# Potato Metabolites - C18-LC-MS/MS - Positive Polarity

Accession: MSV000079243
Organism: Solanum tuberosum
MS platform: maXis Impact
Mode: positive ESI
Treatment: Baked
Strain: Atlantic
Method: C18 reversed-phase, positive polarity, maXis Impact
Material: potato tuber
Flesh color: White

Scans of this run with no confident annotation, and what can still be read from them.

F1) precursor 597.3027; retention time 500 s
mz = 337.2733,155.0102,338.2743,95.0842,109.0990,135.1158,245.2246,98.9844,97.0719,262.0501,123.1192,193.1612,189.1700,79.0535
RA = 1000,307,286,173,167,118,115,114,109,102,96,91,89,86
label = C21H37O3+,C3H8O5P+,-,C7H11+,-,C10H15+,C18H29+,H4O4P+,-,-,-,-,-,C6H7+
Assignment: A weak lead: LPI 18:2, C27H49O12P, [M+H]+. Estimated probability 0.66.

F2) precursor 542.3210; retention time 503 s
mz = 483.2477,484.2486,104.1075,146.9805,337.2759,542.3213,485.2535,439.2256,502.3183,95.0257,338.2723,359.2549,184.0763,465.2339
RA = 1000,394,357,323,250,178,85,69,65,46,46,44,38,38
label = C23H41NaO7P+,-,C5H14NO+,C2H5NaO4P+,-,precursor,-,-,-,-,-,C21H36NaO3+,-,-
Assignment: Ion C26H50NNaO7P+, likely [M+Na]+ of C26H50NO7P; structure open. Class: Glycerophospholipids. Estimated probability 0.95.

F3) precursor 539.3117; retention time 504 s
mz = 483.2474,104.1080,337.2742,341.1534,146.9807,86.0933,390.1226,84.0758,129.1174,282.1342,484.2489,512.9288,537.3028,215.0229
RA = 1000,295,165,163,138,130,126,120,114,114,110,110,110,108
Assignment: Precursor loses C4H8 to 483.2474. Low-mass fragments fit 104.1080 C5H14NO+. Commonly read as 104.1080 (choline), though other structures fit. Formula: undetermined. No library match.

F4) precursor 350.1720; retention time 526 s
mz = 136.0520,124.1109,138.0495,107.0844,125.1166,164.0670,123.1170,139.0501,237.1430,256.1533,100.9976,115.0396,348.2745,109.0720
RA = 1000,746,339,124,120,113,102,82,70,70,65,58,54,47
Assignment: Low-mass fragments fit 123.1170 C9H15+, 115.0396 C5H7O3+. Formula: undetermined. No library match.

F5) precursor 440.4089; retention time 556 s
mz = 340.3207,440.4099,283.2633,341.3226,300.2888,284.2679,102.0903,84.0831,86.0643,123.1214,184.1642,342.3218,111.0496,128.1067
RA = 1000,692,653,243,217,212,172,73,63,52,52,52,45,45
label = C21H42NO2+,precursor,C18H35O2+,-,C18H38NO2+,-,C5H12NO+,-,-,-,-,-,-,C7H14NO+
Assignment: Ion C27H54NO3+, likely [M+H]+ of C27H53NO3; structure open. Estimated probability 0.88.
Candidates for C27H53NO3 [M+H]+, with the chance of each: CCCCCCCCCCCCCCCC(=O)OCCN1C(C)(C)CC(O)CC1(C)C (in silico), p=0.20; something else, p=0.80

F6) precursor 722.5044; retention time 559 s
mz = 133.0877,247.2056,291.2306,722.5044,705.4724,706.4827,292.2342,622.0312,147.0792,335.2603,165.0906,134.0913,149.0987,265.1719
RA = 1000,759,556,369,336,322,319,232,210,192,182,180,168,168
label = -,C17H27O+,C19H31O2+,precursor,C37H69O12+,-,-,-,C10H11O+,-,C10H13O2+,-,-,-
Assignment: Best ion formula, uncertain: C37H72NO12+. Estimated probability 0.58.

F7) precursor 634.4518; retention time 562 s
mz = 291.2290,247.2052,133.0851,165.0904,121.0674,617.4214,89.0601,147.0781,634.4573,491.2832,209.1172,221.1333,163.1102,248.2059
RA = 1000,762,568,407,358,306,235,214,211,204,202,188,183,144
label = -,C17H27O+,C6H13O3+,C10H13O2+,-,C33H61O10+,C4H9O2+,-,precursor,C24H43O10+,C12H17O3+,C17H17+,-,-
Assignment: Tentatively Nonoxynol-9, CCCCCCCCCc1ccc(OCCOCCOCCOCCOCCOCCOCCOCCOCCO)cc1 (C33H60O10, [M+NH4]+). Class: Phenol ethers. Estimated probability 0.51.
Candidates for C33H60O10 [M+NH4]+, with the chance of each: Nonoxynol-9, CCCCCCCCCc1ccc(OCCOCCOCCOCCOCCOCCOCCOCCOCCO)cc1, p=0.51; CCC(C)CCC(CC)c1ccc(OCCOCCOCCOCCOCCOCCOCCOCCOCCO)cc1, p=0.07; CCC(C)CC(C)(CC)c1ccc(OCCOCCOCCOCCOCCOCCOCCOCCOCCO)cc1, p=0.06; CCCCCCC(C)(C)c1ccc(OCCOCCOCCOCCOCCOCCOCCOCCOCCO)cc1, p=0.05; something else, p=0.31

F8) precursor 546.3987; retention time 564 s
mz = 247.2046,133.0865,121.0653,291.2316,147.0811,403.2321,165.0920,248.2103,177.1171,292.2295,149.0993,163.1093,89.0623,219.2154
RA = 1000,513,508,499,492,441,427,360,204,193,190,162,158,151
label = C17H27O+,-,C8H9O+,C19H31O2+,C10H11O+,C20H35O8+,C10H13O2+,-,-,-,-,-,-,-
Assignment: Ion C29H56NO8+, likely [M+NH4]+ of C29H52O8; structure open. Estimated probability 0.75.
Candidates for C29H52O8 [M+NH4]+, with the chance of each: CCCCCCCCCc1ccc(OCCOCCOCCOCCOCCOCCOCCO)cc1, p=0.43; CC(C)CCCCCCc1ccc(OCCOCCOCCOCCOCCOCCOCCO)cc1, p=0.04; CCCCCCCCCc1ccccc1OCCOCCOCCOCCOCCOCCOCCO, p=0.04; something else, p=0.49

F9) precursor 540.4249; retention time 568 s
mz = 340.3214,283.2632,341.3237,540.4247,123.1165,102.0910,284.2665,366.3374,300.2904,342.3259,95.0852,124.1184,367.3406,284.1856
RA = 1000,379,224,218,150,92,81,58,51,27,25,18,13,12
label = C21H42NO2+,C18H35O2+,-,precursor,C9H15+,C5H12NO+,-,C23H44NO2+,C18H38NO2+,-,-,-,-,-
Assignment: Ion C31H58NO6+, likely [M+H]+ of C31H57NO6; structure open. Estimated probability 0.81.
Candidates for C31H57NO6 [M+H]+, with the chance of each: CCCCCCCCCCCCCCCC(=O)OCCN1C(C)(C)CC(OC(=O)CCC(=O)O)CC1(C)C (in silico), p=0.23; something else, p=0.77

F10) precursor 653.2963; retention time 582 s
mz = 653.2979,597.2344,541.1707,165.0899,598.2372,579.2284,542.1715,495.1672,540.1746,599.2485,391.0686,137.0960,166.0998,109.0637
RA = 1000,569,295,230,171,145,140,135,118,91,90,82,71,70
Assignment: Precursor loses C4H8 to 597.2344. Formula: undetermined. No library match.

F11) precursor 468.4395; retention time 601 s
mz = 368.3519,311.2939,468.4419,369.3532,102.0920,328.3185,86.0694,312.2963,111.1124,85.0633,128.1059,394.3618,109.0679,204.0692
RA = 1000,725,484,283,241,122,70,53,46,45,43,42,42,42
label = C23H46NO2+,C20H39O2+,precursor,-,C5H12NO+,C20H42NO2+,-,-,-,-,C7H14NO+,-,-,-
Assignment: [M+H]+ of C29H57NO3; a weak lead is CCCCCCCCCCCCCCCCCC(=O)OCCN1C(C)(C)CC(O)CC1(C)C or something close to it. Estimated probability 0.60.
Candidates for C29H57NO3 [M+H]+, with the chance of each: CCCCCCCCCCCCCCCCCC(=O)OCCN1C(C)(C)CC(O)CC1(C)C, p=0.60; something else, p=0.40

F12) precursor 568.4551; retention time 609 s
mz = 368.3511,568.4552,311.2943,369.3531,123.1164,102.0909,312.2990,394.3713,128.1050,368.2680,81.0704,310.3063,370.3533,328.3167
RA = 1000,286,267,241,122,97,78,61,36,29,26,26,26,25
label = C23H46NO2+,precursor,C20H39O2+,-,C9H15+,C5H12NO+,-,-,-,-,-,-,-,-
Assignment: Ion C33H62NO6+, likely [M+H]+ of C33H61NO6; structure open. Estimated probability 0.82.
Candidates for C33H61NO6 [M+H]+, with the chance of each: CCCCCCCCCCCCCCCCCC(=O)OCCN1C(C)(C)CC(OC(=O)CCC(=O)O)CC1(C)C (in silico), p=0.21; something else, p=0.79

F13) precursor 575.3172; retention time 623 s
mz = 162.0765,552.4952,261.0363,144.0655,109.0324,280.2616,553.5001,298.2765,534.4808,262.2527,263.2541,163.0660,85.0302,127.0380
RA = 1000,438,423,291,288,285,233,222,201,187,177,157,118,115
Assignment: Low-mass fragments fit 144.0655 C6H10NO3+. Formula: undetermined. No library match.

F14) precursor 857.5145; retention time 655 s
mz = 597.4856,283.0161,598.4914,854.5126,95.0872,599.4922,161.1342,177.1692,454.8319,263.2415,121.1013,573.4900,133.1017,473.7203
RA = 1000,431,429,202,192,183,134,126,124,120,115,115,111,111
label = -,C15H8O4P+,-,-,-,-,-,-,-,-,C9H13+,C37H65O4+,C10H13+,-
Assignment: A weak lead: PI 36:5, C45H77O13P, [M+H]+. Estimated probability 0.58.

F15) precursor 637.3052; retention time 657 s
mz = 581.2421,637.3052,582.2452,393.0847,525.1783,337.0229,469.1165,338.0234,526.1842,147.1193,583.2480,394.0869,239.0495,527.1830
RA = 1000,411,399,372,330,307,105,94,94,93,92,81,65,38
label = C29H43O8P2+,precursor,-,C15H23O8P2+,C25H35O8P2+,C11H15O8P2+,C21H27O8P2+,-,-,-,-,-,-,-
Assignment: Best ion formula, uncertain: C33H51O8P2+. Estimated probability 0.58.
Candidates for C33H50O8P2 [M+H]+, with the chance of each: CC(C)(C)c1ccc(OP2(=O)OCC3(CO2)COP(=O)(Oc2ccc(C(C)(C)C)cc2C(C)(C)C)OC3)c(C(C)(C)C)c1, p=0.47; something else, p=0.53

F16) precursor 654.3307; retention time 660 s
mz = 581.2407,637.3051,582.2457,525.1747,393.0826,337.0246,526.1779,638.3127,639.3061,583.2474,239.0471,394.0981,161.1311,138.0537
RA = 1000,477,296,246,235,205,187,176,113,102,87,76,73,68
label = C29H43O8P2+,C33H51O8P2+,-,-,-,-,C24H34NO8P2+,C33H52O8P2+•,C32H51NO8P2+•,-,-,C18H22NO5P2+,C12H17+,-
Assignment: Best ion formula, uncertain: C33H54NO8P2+. This spectrum alone may not be enough to confirm it. Estimated probability 0.64.
Candidates for C33H50O8P2 [M+NH4]+, with the chance of each: CC(C)(C)c1ccc(OP2(=O)OCC3(CO2)COP(=O)(Oc2ccc(C(C)(C)C)cc2C(C)(C)C)OC3)c(C(C)(C)C)c1, p=0.30; something else, p=0.70

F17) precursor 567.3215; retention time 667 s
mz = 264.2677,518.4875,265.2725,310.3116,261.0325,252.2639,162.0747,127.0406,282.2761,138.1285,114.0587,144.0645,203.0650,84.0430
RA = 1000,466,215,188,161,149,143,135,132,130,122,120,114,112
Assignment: Low-mass fragments fit 138.1285 C9H16N+. Formula: undetermined. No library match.

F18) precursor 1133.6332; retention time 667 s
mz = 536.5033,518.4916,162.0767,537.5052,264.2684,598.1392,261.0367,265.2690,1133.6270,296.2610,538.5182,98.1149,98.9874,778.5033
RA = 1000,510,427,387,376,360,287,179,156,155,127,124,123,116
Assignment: Formula: undetermined. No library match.

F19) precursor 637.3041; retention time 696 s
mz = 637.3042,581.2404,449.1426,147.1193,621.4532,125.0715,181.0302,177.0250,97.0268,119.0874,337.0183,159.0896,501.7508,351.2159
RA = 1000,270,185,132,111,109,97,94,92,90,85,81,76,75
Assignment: Precursor loses C4H8 to 581.2404. Low-mass fragments fit 125.0715 C6H9N2O+. Formula: undetermined. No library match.

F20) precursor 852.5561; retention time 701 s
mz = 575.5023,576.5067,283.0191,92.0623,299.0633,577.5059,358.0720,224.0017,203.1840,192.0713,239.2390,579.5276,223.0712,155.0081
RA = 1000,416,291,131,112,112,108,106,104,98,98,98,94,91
label = C37H67O4+,-,C8H12O9P+,-,-,-,-,-,-,-,-,-,C8H16O5P+,-
Assignment: Best ion formula, uncertain: C43H83NO13P+. Estimated probability 0.74.

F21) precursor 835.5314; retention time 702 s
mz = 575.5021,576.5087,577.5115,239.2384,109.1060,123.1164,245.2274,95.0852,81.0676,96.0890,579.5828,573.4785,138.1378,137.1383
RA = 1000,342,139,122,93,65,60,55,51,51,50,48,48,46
label = C37H67O4+,C37H68O4+•,-,C16H31O+,-,C9H15+,C18H29+,C7H11+,-,-,-,-,-,-
Assignment: Ion C43H80O13P+, likely [M+H]+ of C43H79O13P; structure open. Estimated probability 0.74.

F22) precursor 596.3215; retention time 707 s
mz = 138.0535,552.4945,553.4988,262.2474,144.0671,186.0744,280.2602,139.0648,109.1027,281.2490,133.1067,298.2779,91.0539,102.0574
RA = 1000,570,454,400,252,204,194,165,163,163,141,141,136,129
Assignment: Low-mass fragments fit 91.0539 C7H7+. Formula: undetermined. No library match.

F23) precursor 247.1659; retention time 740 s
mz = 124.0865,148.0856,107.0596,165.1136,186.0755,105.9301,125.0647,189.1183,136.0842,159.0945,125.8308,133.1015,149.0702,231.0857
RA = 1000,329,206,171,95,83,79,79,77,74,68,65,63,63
label = C6H10N3+,C8H10N3+,C6H7N2+,C8H13N4+,-,-,-,-,-,-,-,-,-,-
Assignment: Best ion formula, uncertain: C12H19N6+. This scan alone may not settle the call. Estimated probability 0.89.

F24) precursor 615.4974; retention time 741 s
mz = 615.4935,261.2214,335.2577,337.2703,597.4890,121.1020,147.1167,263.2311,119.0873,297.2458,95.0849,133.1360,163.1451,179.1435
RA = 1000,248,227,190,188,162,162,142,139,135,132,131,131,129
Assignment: Ion C39H67O5+, likely [M+H]+ of C39H66O5; structure open.

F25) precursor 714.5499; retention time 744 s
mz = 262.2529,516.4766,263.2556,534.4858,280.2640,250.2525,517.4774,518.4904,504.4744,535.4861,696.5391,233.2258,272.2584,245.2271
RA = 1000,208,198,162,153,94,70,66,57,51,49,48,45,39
label = C18H32N+,C34H62NO2+,-,C34H64NO3+,C18H34NO+,C17H32N+,-,C34H64NO2+,C33H62NO2+,-,C40H74NO8+,C17H29+,C16H34NO2+,-
Assignment: A weak lead: HexCer 34:2;O3, C40H75NO9, [M+H]+. Estimated probability 0.53.

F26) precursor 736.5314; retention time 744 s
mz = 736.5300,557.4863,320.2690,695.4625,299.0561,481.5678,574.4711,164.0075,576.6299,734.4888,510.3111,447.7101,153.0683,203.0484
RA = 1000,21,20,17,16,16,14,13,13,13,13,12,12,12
label = precursor,C35H66NaO3+,-,-,-,-,-,C6H5NaO4+•,-,-,-,-,-,-
Assignment: A weak lead: HexCer 34:2;O3, C40H75NO9, [M+Na]+. This ion alone may not settle the call. Estimated probability 0.91.

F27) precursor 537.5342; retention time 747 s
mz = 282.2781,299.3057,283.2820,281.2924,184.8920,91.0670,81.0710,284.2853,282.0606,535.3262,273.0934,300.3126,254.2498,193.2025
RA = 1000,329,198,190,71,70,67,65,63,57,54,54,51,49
label = C18H36NO+,C18H39N2O+,-,-,-,-,C6H9+,-,-,-,-,-,-,-
Assignment: [M+H]+ of C34H68N2O2; a weak lead is N-[2-(hexadecanoylamino)ethyl]hexadecanamide, CCCCCCCCCCCCCCCC(=O)NCCNC(=O)CCCCCCCCCCCCCCC or something close to it. This scan alone may not settle the call. Estimated probability 0.70.
Candidates for C34H68N2O2 [M+H]+, with the chance of each: N-[2-(hexadecanoylamino)ethyl]hexadecanamide, CCCCCCCCCCCCCCCC(=O)NCCNC(=O)CCCCCCCCCCCCCCC, p=0.70; something else, p=0.30

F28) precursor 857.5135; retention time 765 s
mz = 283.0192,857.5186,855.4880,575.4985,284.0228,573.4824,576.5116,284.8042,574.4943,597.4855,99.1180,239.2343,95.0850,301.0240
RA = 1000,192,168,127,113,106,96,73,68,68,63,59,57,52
label = -,precursor,-,-,-,-,-,-,-,-,C7H15+,-,C7H11+,-
Assignment: Probably PI 34:2, C43H79O13P, as [M+Na]+. Estimated probability 0.74.
